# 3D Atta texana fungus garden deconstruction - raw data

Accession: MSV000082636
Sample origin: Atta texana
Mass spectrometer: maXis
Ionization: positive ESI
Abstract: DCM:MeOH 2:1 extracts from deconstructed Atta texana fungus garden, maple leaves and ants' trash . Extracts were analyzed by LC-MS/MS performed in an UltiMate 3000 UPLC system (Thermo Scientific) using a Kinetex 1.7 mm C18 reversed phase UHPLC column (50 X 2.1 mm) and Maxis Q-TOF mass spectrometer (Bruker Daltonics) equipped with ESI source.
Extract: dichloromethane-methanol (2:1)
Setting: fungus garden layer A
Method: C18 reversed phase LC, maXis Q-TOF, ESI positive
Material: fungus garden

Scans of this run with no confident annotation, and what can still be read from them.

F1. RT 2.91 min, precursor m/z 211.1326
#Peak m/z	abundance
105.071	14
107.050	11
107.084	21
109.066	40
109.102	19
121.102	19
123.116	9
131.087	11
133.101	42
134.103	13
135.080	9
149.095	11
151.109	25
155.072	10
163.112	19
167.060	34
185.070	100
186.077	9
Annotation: Composition C12H19O3+; not identified further.

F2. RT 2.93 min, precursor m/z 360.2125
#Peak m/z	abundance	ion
123.081	6	C8H11O+
135.080	8	C9H11O+
138.092	7	C8H12NO+
141.103	18	C7H13N2O+
156.102	30	C8H14NO2+
166.088	16
183.110	19
184.097	14	C9H14NO3+
187.107	11	C8H15N2O3+
197.093	6	C9H13N2O3+
200.137	12
201.123	100	C9H17N2O3+
202.125	10
203.104	7
211.107	7	C10H15N2O3+
212.094	17	C13H12N2O+•
213.119	7
263.140	15
Annotation: Ion C16H30N3O6+, likely [M+H]+ of C16H29N3O6; structure open.

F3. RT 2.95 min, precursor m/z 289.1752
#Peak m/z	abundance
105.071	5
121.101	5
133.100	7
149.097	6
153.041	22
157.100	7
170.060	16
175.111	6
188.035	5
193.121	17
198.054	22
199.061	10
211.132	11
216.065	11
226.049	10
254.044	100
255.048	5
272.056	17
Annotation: Ion formula probably C13H25N2O5+. The call may need more than this one scan. Some main peaks are unassigned, so the spectrum may be mixed.

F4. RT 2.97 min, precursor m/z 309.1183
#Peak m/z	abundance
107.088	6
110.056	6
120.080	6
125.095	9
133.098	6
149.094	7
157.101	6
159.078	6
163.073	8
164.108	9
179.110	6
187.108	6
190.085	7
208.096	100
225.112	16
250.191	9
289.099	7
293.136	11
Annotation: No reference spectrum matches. Candidate ion formulas, none certain: C13H17N4O5+ (61% of fragment height). Fragments with one fitting formula: 120.080 C8H10N+.

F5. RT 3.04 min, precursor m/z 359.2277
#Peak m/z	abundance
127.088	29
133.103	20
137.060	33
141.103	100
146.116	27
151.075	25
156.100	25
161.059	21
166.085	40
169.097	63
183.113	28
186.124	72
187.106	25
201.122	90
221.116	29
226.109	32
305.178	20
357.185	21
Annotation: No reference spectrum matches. No confident formula. Fragments with one fitting formula: 137.060 C8H9O2+.

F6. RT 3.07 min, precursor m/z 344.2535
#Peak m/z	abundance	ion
105.070	13	C8H9+
118.067	13
123.080	12	C8H11O+
125.057	14
132.101	11	C6H14NO2+
135.084	19
137.096	15	C9H13O+
146.059	13	C9H8NO+
149.096	12	C10H13O+
185.165	100	C10H21N2O+
186.167	15
187.110	13	C11H13N3+•
187.145	30	C9H19N2O2+
205.126	11
213.159	24	C11H21N2O2+
231.168	25
303.020	14
342.195	20
Annotation: Ion formula probably C17H34N3O4+. A better scan would help confirm this.
Ranked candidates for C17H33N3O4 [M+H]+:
- Val-Ile-Ile, CCC(C)C(NC(=O)C(NC(=O)C(N)C(C)C)C(C)CC)C(=O)O: 0.23
- Val-Leu-Ile, CCC(C)C(NC(=O)C(CC(C)C)NC(=O)C(N)C(C)C)C(=O)O: 0.09
- Val-Ile-Leu, CCC(C)C(NC(=O)C(N)C(C)C)C(=O)NC(CC(C)C)C(=O)O: 0.03
- other: 0.65

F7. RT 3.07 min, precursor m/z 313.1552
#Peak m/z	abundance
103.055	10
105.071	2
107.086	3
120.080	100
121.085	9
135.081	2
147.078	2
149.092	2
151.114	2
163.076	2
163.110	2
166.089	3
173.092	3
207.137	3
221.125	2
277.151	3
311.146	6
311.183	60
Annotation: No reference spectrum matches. No confident formula. Fragments with one fitting formula: 120.080 C8H10N+, 103.055 C8H7+. Possible markers: 120.080 (phenylalanine immonium).

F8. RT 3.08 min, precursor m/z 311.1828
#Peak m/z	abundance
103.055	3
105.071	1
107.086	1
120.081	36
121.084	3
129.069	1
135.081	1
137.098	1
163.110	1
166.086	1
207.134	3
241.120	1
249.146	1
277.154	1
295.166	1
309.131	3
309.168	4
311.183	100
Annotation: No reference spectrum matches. No confident formula. Fragments with one fitting formula: 120.081 C8H10N+, 103.055 C8H7+. Possible markers: 120.081 (phenylalanine immonium).

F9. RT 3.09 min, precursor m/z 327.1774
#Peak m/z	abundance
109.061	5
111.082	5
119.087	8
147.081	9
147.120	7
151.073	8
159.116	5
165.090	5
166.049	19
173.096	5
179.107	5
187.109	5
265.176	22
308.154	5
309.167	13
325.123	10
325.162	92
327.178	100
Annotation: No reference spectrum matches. No confident formula. Precursor loses H2O to 309.167.

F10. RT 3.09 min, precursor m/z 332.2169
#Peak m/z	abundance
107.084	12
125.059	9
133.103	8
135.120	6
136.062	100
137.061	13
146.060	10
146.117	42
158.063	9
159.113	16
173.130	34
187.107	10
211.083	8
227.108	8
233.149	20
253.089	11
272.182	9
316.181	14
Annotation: Ion formula probably C15H30N3O5+. A better scan would help confirm this.

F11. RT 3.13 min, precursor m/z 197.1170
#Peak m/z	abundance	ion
95.049	14	C6H7O+
95.086	12	C7H11+
105.070	73	C8H9+ loss of C3H8O3
106.075	10
107.086	51	C8H11+ loss of C3H6O3
109.064	13	C7H9O+ loss of C4H8O2
109.101	22	C8H13+ loss of C3H4O3
117.071	12
119.085	18	C9H11+ loss of C2H6O3
121.064	13	C8H9O+ loss of C3H8O2
133.101	100
134.101	10
135.081	18	C9H11O+ loss of C2H6O2
137.096	26	C9H13O+ loss of C2H4O2
151.110	11
161.095	27
177.089	11
179.106	44	C11H15O2+ loss of H2O
Annotation: Likely Loliolide, CC1(C)CC(O)CC2(C)OC(=O)C=C12 (C11H16O3, [M+H]+).
Ranked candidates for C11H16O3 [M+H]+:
- Loliolide, CC1(C)CC(O)CC2(C)OC(=O)C=C12: 0.85
- other: 0.15

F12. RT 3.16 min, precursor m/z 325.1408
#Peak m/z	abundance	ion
107.087	2
119.084	2
136.039	4	C7H6NO2+
148.037	2
153.043	6
154.049	3
163.109	2
164.106	4
165.111	2
166.051	9
190.085	7	C11H12NO2+
191.090	2
208.096	100	C11H14NO3+
209.100	14
210.101	2
307.162	2
323.144	3
323.179	2
Annotation: Ion formula probably C15H21N2O6+.
Ranked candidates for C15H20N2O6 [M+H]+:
- CC(NC(=O)C(Nc1cc(C(=O)O)ccc1O)C(C)C)C(=O)O (in silico): 0.17
- other: 0.83

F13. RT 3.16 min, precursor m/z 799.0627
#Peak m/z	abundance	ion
109.029	6	C6H5O2+
127.040	3
213.117	3
217.012	3
219.030	3
235.025	4
263.019	6	C12H7O7+
273.006	4
275.017	7	C13H7O7+
291.015	3
300.999	7
319.008	18
320.010	4
337.018	100	C14H9O10+
338.021	16
339.022	2
463.046	6
799.060	36	C34H23O23+ precursor
Annotation: Ion C34H23O23+, likely [M+H]+ of C34H22O23; structure open.

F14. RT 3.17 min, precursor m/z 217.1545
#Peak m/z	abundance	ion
97.064	23	C6H9O+
105.070	100	C8H9+
106.074	12
107.084	42
109.101	25	C8H13+
114.127	65	C7H16N+
115.052	15
117.072	14
121.100	17	C9H13+ loss of CH8N2O3
129.071	13
131.084	19
133.068	12
133.102	25
142.123	59	C8H16NO+ loss of C2H5NO2
143.090	12
147.116	24
157.123	23	C9H17O2+ loss of CH4N2O
217.157	24	C10H21N2O3+ precursor
Annotation: Ion formula probably C10H21N2O3+. A better scan would help confirm this.

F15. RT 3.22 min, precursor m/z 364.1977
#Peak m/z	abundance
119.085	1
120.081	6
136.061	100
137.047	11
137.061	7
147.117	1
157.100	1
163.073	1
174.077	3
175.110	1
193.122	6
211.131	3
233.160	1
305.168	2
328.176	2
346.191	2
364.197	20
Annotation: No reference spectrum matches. No confident formula. Fragments with one fitting formula: 120.081 C8H10N+.
